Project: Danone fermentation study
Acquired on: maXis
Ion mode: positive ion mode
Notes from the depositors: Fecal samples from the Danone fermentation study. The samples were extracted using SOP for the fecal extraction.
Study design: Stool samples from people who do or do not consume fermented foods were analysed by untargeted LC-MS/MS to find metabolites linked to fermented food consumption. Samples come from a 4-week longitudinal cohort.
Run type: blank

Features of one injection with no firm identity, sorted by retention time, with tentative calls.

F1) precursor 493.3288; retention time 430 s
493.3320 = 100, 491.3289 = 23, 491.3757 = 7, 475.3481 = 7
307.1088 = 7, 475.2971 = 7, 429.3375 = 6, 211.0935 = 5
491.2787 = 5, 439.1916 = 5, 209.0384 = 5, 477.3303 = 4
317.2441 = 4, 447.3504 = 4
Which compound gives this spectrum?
Ion formula probably C30H46NaO4+. This scan alone may not settle the call.

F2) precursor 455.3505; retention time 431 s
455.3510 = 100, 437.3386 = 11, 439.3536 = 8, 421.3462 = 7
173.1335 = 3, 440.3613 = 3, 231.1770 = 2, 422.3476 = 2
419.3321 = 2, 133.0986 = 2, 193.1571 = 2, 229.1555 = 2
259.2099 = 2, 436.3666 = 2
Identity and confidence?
Ion formula probably C30H47O3+.

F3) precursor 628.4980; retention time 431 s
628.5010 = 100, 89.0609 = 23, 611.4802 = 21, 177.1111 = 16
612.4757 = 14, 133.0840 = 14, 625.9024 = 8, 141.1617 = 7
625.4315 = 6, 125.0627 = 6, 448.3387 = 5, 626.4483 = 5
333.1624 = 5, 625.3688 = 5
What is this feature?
C32H70NO10+; most likely C32H66O10 as [M+NH4]+. No structure assigned.

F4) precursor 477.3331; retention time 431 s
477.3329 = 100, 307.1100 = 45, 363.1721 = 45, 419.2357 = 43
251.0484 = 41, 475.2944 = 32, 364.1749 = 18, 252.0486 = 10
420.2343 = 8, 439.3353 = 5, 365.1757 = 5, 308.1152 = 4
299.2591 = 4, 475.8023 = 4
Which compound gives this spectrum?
Composition C30H46NaO3+; not identified further. This ion alone may not settle the call. Much of the strong signal is not assigned to this ion.

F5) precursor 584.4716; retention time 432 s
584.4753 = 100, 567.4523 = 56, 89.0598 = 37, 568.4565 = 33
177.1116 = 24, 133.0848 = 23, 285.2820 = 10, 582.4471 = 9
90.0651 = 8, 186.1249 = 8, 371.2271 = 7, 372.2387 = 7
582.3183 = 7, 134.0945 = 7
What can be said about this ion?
Ion formula probably C30H66NO9+.

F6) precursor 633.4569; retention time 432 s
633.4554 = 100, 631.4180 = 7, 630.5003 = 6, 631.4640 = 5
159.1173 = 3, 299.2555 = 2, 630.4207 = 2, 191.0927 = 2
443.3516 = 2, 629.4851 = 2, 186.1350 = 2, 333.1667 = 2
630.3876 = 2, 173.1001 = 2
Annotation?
Ion formula probably C32H66NaO10+. This ion alone may not settle the call.

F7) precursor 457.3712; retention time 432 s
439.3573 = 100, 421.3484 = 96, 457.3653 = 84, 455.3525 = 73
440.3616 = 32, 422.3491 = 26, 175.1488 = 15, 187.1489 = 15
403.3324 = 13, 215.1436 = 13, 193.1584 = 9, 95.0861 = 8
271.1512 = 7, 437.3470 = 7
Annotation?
Fragments with one fitting formula: 95.0861 C7H11+. No confident formula. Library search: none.

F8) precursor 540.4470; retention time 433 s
540.4503 = 100 <precursor>, 523.4191 = 76 <C28H59O8+>, 89.0598 = 36, 133.0856 = 30
524.4273 = 17, 327.1975 = 14, 538.3549 = 10, 537.3343 = 9
538.2989 = 8, 99.1143 = 8, 97.1012 = 7 <C7H13+>, 197.2263 = 6 <C14H29+>
329.3085 = 6, 445.3637 = 6
What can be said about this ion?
Ion formula probably C28H62NO8+.
Chance of each structure for C28H58O8 [M+NH4]+: CCCCCCCCCCCCCCOCCOCCOCCOCCOCCOCCOCCO, p=0.38; not listed, p=0.62

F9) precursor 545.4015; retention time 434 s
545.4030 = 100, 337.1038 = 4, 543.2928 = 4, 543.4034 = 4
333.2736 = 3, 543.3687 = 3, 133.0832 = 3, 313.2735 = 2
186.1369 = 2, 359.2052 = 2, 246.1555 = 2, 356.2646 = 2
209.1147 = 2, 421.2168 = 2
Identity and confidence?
Ion formula probably C28H58NaO8+. This ion alone may not settle the call.

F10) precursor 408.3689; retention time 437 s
391.3433 = 100 <C22H47O5+>, 195.1231 = 35 <C8H19O5+>, 89.0595 = 26, 389.3184 = 18
392.3419 = 15, 85.1017 = 10 <C6H13+>, 133.0888 = 10, 263.2280 = 9
233.1868 = 8, 261.2306 = 8, 139.1167 = 7, 199.1448 = 7
159.0335 = 6, 255.2279 = 6
Best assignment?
C22H50NO5+; most likely C22H46O5 as [M+NH4]+. No structure assigned.
Chance of each structure for C22H46O5 [M+NH4]+: 2-[2-[2-(2-tetradecoxyethoxy)ethoxy]ethoxy]ethanol, CCCCCCCCCCCCCCOCCOCCOCCOCCO, p=0.44; not listed, p=0.56

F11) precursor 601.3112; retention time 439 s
601.3119 = 100 <precursor>, 315.0961 = 10 <C12H21NaO6P+>, 259.0330 = 4 <C8H13NaO6P+>, 179.0662 = 4
545.2491 = 4 <C24H43NaO10P+>, 527.2404 = 4 <C24H41NaO9P+>, 471.1758 = 3 <C20H33NaO9P+>, 499.2451 = 2
443.1801 = 2 <C19H33NaO8P+>, 316.1005 = 1, 501.2590 = 1, 546.2590 = 1
599.4374 = 1, 528.2366 = 1
Which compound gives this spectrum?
C28H51NaO10P+; most likely C28H51O10P as [M+Na]+. No structure assigned.

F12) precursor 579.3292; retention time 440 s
262.9943 = 100 <C8H8O8P+>, 579.3289 = 60 <precursor>, 180.9898 = 58 <C4H6O6P+>, 235.0004 = 52 <C7H8O7P+>
505.2566 = 44 <C24H42O9P+>, 449.1937 = 37 <C20H34O9P+>, 244.9845 = 29 <C8H6O7P+>, 216.9904 = 26 <C7H6O6P+>
188.9953 = 21 <C6H6O5P+>, 162.9791 = 16 <C4H4O5P+>, 237.0516 = 16 <C8H14O6P+>, 523.2663 = 14 <C24H44O10P+>
207.0064 = 13 <C6H8O6P+>, 145.0042 = 13 <C5H6O3P+>
Best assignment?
Ion formula probably C28H52O10P+.

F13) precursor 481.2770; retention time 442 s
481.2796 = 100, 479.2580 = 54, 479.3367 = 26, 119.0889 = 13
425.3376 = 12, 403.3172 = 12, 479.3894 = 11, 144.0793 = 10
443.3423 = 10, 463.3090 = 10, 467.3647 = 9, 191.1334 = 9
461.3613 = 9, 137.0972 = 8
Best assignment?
Composition C24H42NaO8+; not identified further. This ion alone may not settle the call.

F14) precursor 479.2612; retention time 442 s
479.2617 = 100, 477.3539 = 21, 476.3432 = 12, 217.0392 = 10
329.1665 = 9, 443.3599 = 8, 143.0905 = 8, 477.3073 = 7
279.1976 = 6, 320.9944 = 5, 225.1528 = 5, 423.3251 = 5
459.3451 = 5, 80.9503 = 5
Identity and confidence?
Ion formula probably C24H40NaO8+. This scan alone may not settle the call.

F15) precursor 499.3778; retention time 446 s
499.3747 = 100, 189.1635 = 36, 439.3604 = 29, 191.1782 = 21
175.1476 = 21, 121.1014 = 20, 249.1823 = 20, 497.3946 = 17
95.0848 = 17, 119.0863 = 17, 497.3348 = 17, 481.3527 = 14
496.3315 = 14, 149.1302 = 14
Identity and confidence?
Fragments with one fitting formula: 121.1014 C9H13+, 119.0863 C9H11+, 95.0848 C7H11+. No confident formula. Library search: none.

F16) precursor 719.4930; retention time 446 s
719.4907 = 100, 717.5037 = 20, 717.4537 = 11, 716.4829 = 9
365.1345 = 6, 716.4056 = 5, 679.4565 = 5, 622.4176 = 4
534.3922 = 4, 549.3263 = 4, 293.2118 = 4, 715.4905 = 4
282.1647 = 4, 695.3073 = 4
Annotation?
Ion formula probably C36H72NaO12+. This ion alone may not settle the call.

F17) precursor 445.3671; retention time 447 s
427.3569 = 100 <C29H47O2+>, 445.3677 = 63 <precursor>, 428.3607 = 22, 443.3604 = 12
409.3476 = 12 <C29H45O+>, 175.1112 = 11 <C12H15O+>, 287.1967 = 9, 135.0803 = 8 <C9H11O+>
247.2409 = 7 <C18H31+>, 145.1026 = 7, 425.3427 = 6, 269.1945 = 6
147.1159 = 5, 429.3590 = 5
What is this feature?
C29H49O3+; most likely C29H48O3 as [M+H]+. No structure assigned.

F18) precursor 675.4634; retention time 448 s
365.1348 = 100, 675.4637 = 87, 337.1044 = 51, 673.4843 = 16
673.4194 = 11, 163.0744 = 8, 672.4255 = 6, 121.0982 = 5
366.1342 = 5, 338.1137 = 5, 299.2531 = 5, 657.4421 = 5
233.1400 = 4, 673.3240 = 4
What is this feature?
Ion formula probably C34H68NaO11+. This ion alone may not settle the call.

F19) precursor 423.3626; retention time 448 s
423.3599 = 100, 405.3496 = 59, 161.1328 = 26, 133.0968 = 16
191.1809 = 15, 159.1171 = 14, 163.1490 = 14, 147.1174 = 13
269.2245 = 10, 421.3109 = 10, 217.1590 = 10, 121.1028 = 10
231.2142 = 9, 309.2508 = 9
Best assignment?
Ion formula probably C30H47O+.

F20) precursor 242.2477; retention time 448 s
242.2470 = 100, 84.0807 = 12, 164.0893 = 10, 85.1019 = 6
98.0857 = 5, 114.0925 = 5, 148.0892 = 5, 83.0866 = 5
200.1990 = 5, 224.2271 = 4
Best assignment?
C15H32NO+; most likely C15H31NO as [M+H]+. No structure assigned.

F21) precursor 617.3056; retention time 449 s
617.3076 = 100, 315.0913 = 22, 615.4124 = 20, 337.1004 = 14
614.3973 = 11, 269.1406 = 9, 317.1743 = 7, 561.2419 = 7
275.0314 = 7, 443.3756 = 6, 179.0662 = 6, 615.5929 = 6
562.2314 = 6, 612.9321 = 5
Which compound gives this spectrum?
Mass differences fit C4H8 to 561.2419. No confident formula. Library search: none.

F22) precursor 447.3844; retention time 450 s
429.3752 = 100 <C29H49O2+>, 411.3672 = 46, 393.3541 = 33 <C29H45+>, 412.3649 = 24
445.3732 = 23, 445.2368 = 19, 447.3833 = 18 <precursor>, 430.3815 = 17
123.1176 = 15 <C9H15+>, 147.1167 = 11 <C11H15+>, 159.1171 = 11 <C12H15+>, 135.1202 = 10
173.1366 = 10, 429.3301 = 10
Annotation?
Ion formula probably C29H51O3+. Class: Steroids and steroid derivatives.

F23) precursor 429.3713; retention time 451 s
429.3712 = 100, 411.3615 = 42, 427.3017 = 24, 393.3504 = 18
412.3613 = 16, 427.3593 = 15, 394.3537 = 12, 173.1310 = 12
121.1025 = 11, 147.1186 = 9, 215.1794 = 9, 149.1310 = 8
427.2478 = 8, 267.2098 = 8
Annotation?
Ion formula probably C29H49O2+.

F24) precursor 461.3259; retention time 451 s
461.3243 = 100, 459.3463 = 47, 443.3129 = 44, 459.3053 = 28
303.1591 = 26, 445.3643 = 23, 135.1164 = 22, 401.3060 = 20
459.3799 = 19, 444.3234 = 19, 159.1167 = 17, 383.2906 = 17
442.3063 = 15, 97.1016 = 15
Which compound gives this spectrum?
Ion formula probably C28H45O5+.

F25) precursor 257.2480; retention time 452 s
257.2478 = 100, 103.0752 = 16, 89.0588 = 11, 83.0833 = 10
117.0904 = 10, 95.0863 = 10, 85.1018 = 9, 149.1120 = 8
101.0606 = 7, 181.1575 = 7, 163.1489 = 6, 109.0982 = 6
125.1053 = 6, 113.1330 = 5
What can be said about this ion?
Composition C16H33O2+; not identified further.

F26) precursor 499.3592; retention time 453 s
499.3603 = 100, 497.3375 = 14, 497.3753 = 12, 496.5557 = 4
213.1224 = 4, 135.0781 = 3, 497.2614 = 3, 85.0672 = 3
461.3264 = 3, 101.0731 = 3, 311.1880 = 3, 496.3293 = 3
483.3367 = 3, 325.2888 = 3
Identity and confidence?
No confident formula. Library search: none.

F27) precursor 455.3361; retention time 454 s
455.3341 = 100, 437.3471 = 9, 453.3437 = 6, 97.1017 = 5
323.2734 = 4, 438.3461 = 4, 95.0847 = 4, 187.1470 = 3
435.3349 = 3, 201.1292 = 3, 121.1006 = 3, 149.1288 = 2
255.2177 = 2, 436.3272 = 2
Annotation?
Ion formula probably C26H47O6+. The call may need more than this one scan.

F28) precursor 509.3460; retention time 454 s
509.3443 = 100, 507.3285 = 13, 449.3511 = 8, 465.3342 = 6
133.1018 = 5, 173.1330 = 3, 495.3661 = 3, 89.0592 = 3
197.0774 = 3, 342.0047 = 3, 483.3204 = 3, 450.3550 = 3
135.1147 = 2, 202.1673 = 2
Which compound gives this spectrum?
Fragments with one fitting formula: 173.1330 C13H17+, 133.1018 C10H13+, 89.0592 C4H9O2+. Often a marker: 89.0592 (polyethylene glycol unit); isomers are possible. No confident formula. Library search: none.

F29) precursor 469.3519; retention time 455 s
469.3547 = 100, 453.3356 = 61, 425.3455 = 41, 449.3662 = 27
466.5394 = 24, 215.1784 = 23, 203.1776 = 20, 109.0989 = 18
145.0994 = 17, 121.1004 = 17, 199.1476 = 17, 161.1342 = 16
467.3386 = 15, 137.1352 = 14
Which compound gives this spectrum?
Fragments with one fitting formula: 121.1004 C9H13+. No confident formula. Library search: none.
